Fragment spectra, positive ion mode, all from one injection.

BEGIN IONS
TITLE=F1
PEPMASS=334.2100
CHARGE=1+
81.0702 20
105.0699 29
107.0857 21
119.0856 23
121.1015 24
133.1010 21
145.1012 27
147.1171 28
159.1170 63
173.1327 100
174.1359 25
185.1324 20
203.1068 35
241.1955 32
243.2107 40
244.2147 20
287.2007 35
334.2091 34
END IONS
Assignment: Small ions: 147.1171 C11H15+, 133.1010 C10H13+, 121.1015 C9H13+, 119.0856 C9H11+, 107.0857 C8H11+, 105.0699 C8H9+, 81.0702 C6H9+. No confident formula. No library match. It comes off at 294 s.

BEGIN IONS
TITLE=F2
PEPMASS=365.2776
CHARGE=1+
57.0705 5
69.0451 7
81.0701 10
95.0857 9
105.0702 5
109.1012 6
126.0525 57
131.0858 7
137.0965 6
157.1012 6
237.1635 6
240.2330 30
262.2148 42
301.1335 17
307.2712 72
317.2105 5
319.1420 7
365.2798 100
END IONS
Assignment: [M+Na]+ of C19H38N2O3; probably Lauramidopropyl betaine, CCCCCCCCCCCC(=O)NCCC[N+](C)(C)CC(=O)[O-] or a near isomer. Class: Carboxylic acids and derivatives. It comes off at 294 s.
Ranked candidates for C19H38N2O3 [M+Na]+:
  Lauramidopropyl betaine, CCCCCCCCCCCC(=O)NCCC[N+](C)(C)CC(=O)[O-]: 90%
  something else: 10%
Peak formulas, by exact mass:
  57.0705 C4H9+
  69.0451 C3H5N2+
  81.0701 C6H9+
  95.0857 C7H11+
  105.0702 C8H9+
  109.1012 C8H13+
  126.0525 C4H9NNaO2+
  131.0858 C10H11+
  137.0965 C9H13O+
  157.1012 C12H13+
  240.2330 C15H30NO+
  262.2148 C15H29NNaO+
  307.2712 C17H36N2NaO+ (loss of C2H2O2)
  365.2798 C19H38N2NaO3+ precursor

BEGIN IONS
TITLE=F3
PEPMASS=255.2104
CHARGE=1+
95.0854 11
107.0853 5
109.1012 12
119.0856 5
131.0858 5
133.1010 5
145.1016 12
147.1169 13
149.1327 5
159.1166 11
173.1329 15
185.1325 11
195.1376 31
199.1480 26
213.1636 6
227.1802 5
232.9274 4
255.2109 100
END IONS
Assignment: Composition C19H27+; not identified further. It comes off at 295 s.
Peak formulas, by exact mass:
  95.0854 C7H11+
  107.0853 C8H11+
  109.1012 C8H13+
  119.0856 C9H11+
  131.0858 C10H11+
  133.1010 C10H13+
  145.1016 C11H13+
  147.1169 C11H15+
  149.1327 C11H17+
  159.1166 C12H15+ (loss of C7H12)
  173.1329 C13H17+ (loss of C6H10)
  185.1325 C14H17+ (loss of C5H10)
  199.1480 C15H19+ (loss of C4H8)
  213.1636 C16H21+ (loss of C3H6)
  227.1802 C17H23+ (loss of C2H4)
  255.2109 C19H27+ precursor

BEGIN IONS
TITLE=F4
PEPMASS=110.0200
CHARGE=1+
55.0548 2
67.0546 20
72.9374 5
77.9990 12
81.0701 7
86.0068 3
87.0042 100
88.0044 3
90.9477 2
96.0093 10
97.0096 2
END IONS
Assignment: No confident formula. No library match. It comes off at 295 s.

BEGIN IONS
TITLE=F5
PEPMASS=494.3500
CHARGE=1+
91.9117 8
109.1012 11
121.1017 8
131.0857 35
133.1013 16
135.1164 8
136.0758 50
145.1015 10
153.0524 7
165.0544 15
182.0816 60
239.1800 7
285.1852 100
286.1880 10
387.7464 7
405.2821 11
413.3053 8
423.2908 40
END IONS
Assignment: Small ions: 145.1015 C11H13+, 136.0758 C8H10NO+, 135.1164 C10H15+, 133.1013 C10H13+, 131.0857 C10H11+, 121.1017 C9H13+, 109.1012 C8H13+. No confident formula. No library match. It comes off at 296 s.

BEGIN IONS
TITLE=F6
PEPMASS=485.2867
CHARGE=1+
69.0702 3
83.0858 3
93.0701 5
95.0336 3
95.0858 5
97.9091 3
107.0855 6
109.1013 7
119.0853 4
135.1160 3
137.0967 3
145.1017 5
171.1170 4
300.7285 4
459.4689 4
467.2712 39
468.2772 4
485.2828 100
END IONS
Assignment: Small ions: 171.1170 C13H15+, 145.1017 C11H13+, 137.0967 C9H13O+, 119.0853 C9H11+, 109.1013 C8H13+, 107.0855 C8H11+, 95.0858 C7H11+, 93.0701 C7H9+, 83.0858 C6H11+, 69.0702 C5H9+. No confident formula. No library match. It comes off at 296 s.

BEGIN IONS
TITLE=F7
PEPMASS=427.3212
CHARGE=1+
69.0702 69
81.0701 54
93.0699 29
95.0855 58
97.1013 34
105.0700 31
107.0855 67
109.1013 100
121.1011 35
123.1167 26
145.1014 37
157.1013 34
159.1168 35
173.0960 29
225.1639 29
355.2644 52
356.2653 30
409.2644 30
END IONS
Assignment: Small ions: 159.1168 C12H15+, 157.1013 C12H13+, 145.1014 C11H13+, 123.1167 C9H15+, 121.1011 C9H13+, 109.1013 C8H13+, 107.0855 C8H11+, 105.0700 C8H9+, 97.1013 C7H13+, 95.0855 C7H11+, 93.0699 C7H9+, 81.0701 C6H9+, 69.0702 C5H9+. Ranked ion formulas (unconfirmed): C28H43O3+ (score 0.48, explains 87%). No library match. It comes off at 297 s.

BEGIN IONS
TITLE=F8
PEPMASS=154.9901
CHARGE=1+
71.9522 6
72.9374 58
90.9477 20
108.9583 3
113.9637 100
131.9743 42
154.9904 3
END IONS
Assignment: Likely inorganic or metal-containing ion. It comes off at 297 s.

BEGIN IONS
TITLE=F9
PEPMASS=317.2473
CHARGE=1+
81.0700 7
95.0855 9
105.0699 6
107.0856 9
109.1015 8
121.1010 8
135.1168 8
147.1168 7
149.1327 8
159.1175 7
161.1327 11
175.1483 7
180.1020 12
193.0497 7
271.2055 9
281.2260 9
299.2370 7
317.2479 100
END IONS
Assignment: Composition C21H33O2+; not identified further. Class: Steroids and steroid derivatives. It comes off at 297 s.
Ranked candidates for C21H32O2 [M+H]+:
  CC(=O)C1=CCC2C3CCC4CC(O)CCC4(C)C3CCC12C: 23%
  CC(=O)C1CC(=O)C2C3CCC4CCCCC4(C)C3CCC12C: 3%
  something else: 74%
Peak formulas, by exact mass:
  81.0700 C6H9+
  95.0855 C7H11+
  105.0699 C8H9+
  107.0856 C8H11+
  109.1015 C8H13+
  121.1010 C9H13+
  135.1168 C10H15+
  147.1168 C11H15+
  149.1327 C11H17+
  159.1175 C12H15+
  161.1327 C12H17+
  175.1483 C13H19+
  271.2055 C19H27O+ (loss of C2H6O)
  281.2260 C21H29+ (loss of 2 H2O)
  299.2370 C21H31O+ (loss of H2O)
  317.2479 C21H33O2+ precursor

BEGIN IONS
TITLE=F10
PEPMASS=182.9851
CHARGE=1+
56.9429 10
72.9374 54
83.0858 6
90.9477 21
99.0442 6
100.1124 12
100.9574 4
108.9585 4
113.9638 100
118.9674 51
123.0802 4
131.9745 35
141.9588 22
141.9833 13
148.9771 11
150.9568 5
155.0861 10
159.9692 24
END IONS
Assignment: Likely inorganic or metal-containing ion. It comes off at 300 s.

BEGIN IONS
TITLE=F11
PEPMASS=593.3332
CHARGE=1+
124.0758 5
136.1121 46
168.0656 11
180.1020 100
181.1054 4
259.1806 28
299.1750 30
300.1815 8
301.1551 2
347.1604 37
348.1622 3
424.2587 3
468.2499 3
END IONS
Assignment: Tentatively Urobilinogen, CCC1=C(C)C(Cc2[nH]c(Cc3[nH]c(CC4NC(=O)C(C)=C4CC)c(C)c3CCC(=O)O)c(CCC(=O)O)c2C)NC1=O (C33H44N4O6, [M+H]+). Class: Tetrapyrroles and derivatives. It comes off at 301 s.
Ranked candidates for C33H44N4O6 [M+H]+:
  Urobilinogen, CCC1=C(C)C(Cc2[nH]c(Cc3[nH]c(CC4NC(=O)C(C)=C4CC)c(C)c3CCC(=O)O)c(CCC(=O)O)c2C)NC1=O: 61%
  CCC1=C(C)C(Cc2[nH]c(Cc3[nH]c(CC4NC(=O)C(CC)=C4C)c(C)c3CCC(=O)O)c(CCC(=O)O)c2C)NC1=O: 8%
  something else: 31%
Peak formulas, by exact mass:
  124.0758 C7H10NO+
  136.1121 C9H14N+
  168.0656 C8H10NO3+
  180.1020 C10H14NO2+
  259.1806 C16H23N2O+
  299.1750 C18H23N2O2+
  300.1815 C15H26NO5+
  347.1604 C18H23N2O5+

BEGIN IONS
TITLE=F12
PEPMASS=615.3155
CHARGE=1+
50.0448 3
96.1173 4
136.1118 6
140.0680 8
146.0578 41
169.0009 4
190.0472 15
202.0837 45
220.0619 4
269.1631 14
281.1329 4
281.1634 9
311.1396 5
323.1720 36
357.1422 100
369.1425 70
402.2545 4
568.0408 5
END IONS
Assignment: Likely formula C33H44N4O6 ([M+Na]+, ion C33H44N4NaO6+). Class: Tetrapyrroles and derivatives. It comes off at 301 s.
Ranked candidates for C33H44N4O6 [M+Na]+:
  C=CC1=C(C)C(Cc2[nH]c(CC3=C(CCC(=O)O)C(C)C(=CC4NC(=O)C(C)C4CC)N3)c(CCC(=O)O)c2C)NC1=O: 23%
  something else: 77%
Peak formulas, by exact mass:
  136.1118 C9H14N+
  140.0680 C5H11NNaO2+
  146.0578 C7H9NNaO+
  190.0472 C8H9NNaO3+
  202.0837 C10H13NNaO2+
  269.1631 C15H22N2NaO+
  281.1329 C22H17+
  281.1634 C16H22N2NaO+
  357.1422 C17H22N2NaO5+
  369.1425 C18H22N2NaO5+
  402.2545 C26H32N3O+

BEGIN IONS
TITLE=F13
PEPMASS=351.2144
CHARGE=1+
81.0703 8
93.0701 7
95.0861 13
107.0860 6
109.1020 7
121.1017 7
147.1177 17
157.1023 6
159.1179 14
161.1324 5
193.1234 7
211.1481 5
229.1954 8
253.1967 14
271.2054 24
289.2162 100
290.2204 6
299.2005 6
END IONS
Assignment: Ion formula probably C18H32NaO5+. Another ion of the same compound would help confirm this. It comes off at 302 s.

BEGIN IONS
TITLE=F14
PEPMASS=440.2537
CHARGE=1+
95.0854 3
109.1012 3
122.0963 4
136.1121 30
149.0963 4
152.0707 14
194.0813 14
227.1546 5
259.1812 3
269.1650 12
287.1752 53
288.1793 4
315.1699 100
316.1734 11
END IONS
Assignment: Ion formula probably C25H34N3O4+. This spectrum alone may not be enough to confirm it. It comes off at 305 s.
Peak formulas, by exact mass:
  136.1121 C9H14N+
  149.0963 C10H13O+
  152.0707 C8H10NO2+
  194.0813 C10H12NO3+
  227.1546 C15H19N2+
  269.1650 C17H21N2O+
  287.1752 C17H23N2O2+
  315.1699 C18H23N2O3+

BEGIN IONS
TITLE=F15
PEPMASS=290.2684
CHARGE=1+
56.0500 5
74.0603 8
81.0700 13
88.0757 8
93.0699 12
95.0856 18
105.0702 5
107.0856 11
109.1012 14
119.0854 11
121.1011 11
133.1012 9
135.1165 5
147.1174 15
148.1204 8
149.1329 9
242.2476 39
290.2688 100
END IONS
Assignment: Composition C16H36NO3+; not identified further. A better scan would help confirm this. It comes off at 305 s.
Ranked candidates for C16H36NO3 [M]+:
  dodecyl-hydroxy-bis(2-hydroxyethyl)azanium, CCCCCCCCCCCC[N+](O)(CCO)CCO: 30%
  CCCCCCCCCCCC[N+](CO)(CO)CCO (in silico): 5%
  something else: 65%
Peak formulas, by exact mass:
  56.0500 C3H6N+
  74.0603 C3H8NO+
  81.0700 C6H9+
  88.0757 C4H10NO+
  93.0699 C7H9+
  95.0856 C7H11+
  105.0702 C8H9+
  107.0856 C8H11+
  109.1012 C8H13+
  119.0854 C9H11+
  121.1011 C9H13+
  133.1012 C10H13+
  135.1165 C10H15+
  147.1174 C11H15+
  149.1329 C11H17+
  242.2476 C15H32NO+ (loss of CH4O2)
  290.2688 C16H36NO3+ precursor

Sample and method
Species: Rattus norvegicus
MS platform: Q Exactive
Preparation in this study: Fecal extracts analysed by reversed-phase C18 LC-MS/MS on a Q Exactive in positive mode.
Treatment: control diet
Setting: chronic disruption of rhythms
Material: feces
Title: ONR Primary - Rat - fecal
